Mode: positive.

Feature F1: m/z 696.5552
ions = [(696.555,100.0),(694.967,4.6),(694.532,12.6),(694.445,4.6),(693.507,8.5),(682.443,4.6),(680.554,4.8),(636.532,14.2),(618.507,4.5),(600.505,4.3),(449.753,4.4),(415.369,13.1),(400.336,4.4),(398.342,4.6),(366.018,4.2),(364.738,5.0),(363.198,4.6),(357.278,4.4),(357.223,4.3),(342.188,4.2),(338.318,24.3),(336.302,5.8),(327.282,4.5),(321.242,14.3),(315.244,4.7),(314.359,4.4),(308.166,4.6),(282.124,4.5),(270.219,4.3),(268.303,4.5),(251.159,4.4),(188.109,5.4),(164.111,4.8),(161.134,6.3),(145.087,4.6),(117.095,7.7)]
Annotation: Best ion formula, uncertain: C44H74NO5+. This ion alone may not settle the call. Estimated probability 0.55. RT = 822 s.
Fragment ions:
m/z 145.087 C7H13O3+
m/z 161.134 C12H17+
m/z 188.109 C12H14NO+
m/z 268.303 C18H38N+
m/z 308.166 C20H22NO2+
m/z 321.242 C20H33O3+
m/z 342.188 C24H24NO+
m/z 357.223 C26H29O+
m/z 357.278 C24H37O2+
m/z 363.198 C24H27O3+
m/z 398.342 C27H44NO+
m/z 600.505 C38H66NO4+ loss of C6H8O
m/z 618.507 C38H68NO5+ loss of C6H6
m/z 636.532 C42H70NO3+ loss of C2H4O2
m/z 696.555 C44H74NO5+ precursor

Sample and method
Organisms in the study include: Homo sapiens, Rattus norvegicus
Mass spectrometer: maXis
Preparation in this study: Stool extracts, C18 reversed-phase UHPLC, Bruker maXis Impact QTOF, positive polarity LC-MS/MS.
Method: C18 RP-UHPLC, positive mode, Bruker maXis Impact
Material: stool
Title: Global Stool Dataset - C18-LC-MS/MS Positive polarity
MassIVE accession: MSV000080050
